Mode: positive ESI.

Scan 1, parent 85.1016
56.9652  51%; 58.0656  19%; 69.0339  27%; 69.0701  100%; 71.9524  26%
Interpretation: Small ions: 69.0701 C5H9+. The spectrum may be mixed. Elutes at 261 s. CE 40.

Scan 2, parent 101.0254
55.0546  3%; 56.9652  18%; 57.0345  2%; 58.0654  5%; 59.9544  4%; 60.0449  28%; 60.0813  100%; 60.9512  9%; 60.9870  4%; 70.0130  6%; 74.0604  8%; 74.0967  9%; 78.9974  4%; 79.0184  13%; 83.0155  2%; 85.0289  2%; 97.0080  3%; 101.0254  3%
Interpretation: No annotation. The spectrum may be mixed. Elutes at 261 s. CE 40.

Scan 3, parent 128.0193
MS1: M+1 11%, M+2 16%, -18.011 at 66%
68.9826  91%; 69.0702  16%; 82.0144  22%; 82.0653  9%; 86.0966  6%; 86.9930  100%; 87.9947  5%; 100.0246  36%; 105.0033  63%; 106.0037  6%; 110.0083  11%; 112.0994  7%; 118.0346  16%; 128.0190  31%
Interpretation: Likely magnesium adduct ion: MgC3H6NO3+. Confidence 0.82. Elutes at 261 s. CE 40.

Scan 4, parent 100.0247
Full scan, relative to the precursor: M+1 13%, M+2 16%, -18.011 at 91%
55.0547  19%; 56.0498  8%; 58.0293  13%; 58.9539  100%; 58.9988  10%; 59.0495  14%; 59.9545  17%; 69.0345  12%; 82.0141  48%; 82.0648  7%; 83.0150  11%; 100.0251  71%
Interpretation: Losses from the precursor: H2O to 82.0141. Elutes at 261 s. CE 40.

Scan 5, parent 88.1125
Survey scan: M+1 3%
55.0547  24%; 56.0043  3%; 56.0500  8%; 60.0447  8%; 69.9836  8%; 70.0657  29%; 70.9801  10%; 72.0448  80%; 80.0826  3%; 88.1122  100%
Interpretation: No confident match or formula. Elutes at 261 s. CE 40.

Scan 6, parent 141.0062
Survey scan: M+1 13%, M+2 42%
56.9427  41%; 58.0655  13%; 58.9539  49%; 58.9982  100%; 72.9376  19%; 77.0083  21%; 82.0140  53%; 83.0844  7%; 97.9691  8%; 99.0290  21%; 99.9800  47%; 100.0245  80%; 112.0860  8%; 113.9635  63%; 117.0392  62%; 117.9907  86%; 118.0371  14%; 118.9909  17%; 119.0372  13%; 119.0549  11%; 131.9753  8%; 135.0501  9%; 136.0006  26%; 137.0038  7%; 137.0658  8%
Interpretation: Likely magnesium adduct ion: MgC4H6N2Cl+. Confidence 0.73. Elutes at 261 s. CE 40.

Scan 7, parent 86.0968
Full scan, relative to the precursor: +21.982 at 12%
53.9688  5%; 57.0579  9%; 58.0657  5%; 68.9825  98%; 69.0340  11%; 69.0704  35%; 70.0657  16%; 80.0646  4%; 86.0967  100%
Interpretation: Likely formula C5H11N ([M+H]+, ion C5H12N+). Elutes at 261 s. CE 40.

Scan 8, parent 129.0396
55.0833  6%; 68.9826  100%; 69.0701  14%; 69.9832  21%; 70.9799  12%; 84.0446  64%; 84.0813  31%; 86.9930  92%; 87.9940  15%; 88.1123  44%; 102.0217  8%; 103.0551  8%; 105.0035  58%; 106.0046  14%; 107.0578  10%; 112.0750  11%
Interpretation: Likely magnesium adduct ion: MgC4H9O3+. Confidence 0.75. The spectrum may be mixed. Elutes at 261 s. CE 40.

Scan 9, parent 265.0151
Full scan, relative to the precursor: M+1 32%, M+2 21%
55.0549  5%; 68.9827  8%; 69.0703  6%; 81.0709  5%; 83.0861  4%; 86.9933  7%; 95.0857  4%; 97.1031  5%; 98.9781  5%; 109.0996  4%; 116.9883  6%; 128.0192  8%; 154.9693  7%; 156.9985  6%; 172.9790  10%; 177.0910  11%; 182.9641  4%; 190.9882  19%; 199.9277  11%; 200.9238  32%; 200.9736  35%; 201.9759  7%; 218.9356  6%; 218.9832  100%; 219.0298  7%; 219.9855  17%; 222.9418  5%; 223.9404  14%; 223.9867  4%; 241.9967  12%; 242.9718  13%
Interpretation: Reads as inorganic or metal-containing ion. Confidence 0.80. Elutes at 261 s. CE 40.

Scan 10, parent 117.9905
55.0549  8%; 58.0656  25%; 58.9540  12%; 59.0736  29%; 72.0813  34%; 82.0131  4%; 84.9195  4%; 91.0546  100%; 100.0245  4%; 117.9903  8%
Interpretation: Unknown. The spectrum may be mixed. Elutes at 261 s. CE 40.

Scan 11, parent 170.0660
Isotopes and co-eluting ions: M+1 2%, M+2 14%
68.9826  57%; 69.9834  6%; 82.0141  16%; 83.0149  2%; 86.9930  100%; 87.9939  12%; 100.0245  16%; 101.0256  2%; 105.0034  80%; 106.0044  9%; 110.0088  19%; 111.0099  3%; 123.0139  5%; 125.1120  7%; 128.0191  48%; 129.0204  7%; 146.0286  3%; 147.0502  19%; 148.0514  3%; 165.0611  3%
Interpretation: Likely magnesium adduct ion: MgC6H12NO3+. Confidence 0.86. Elutes at 262 s. CE 40.

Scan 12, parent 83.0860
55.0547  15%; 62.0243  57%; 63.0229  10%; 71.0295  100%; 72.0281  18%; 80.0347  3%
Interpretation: Small ions: 55.0547 C4H7+. The spectrum may be mixed. Elutes at 262 s. CE 40.

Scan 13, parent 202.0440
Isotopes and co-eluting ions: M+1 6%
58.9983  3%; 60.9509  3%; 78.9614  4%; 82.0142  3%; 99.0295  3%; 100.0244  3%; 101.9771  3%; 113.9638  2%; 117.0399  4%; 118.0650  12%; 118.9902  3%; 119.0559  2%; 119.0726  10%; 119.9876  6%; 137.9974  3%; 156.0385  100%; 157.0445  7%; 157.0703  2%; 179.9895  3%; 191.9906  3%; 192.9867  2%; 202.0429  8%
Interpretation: Ion formula C9H11ClNO2+; adduct and structure open. The selected precursor is its M+2 isotope peak. Elutes at 262 s. CE 40.

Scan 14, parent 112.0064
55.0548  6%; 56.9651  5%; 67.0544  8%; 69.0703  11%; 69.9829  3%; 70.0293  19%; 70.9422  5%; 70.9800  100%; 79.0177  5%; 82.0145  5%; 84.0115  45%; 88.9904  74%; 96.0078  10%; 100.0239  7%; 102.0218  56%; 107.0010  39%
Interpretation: Likely calcium adduct ion: CaC3H6NO+. Confidence 0.65. Elutes at 262 s. CE 40.

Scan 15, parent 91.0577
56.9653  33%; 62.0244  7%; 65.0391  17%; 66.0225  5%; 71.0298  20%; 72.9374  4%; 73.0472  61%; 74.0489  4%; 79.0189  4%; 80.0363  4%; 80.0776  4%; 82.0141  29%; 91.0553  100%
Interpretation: Losses from the precursor: H2O to 73.0472. The spectrum may be mixed. Elutes at 262 s. CE 40.

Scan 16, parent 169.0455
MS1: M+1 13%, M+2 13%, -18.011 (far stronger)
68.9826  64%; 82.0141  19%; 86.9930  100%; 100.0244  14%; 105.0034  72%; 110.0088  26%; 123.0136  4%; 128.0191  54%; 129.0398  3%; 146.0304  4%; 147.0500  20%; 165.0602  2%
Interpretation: Likely magnesium adduct ion: MgC5H9N2O3+. Confidence 0.87. Elutes at 262 s. CE 40.

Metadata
Source: Homo sapiens
Mass spectrometer: Thermo Q Exactive HF-X Orbitrap
Genotype: non-targeting control shRNA
Material: gastric cancer cells
Method: positive ion mode
Strain: SNU-668 Erastin-resistant
Run details: sample source: NC5; chromatography: Reversed phase; ACQUITY UPLC HSS T3 (100 x 2.1 mm, 1.8 µm)
Project: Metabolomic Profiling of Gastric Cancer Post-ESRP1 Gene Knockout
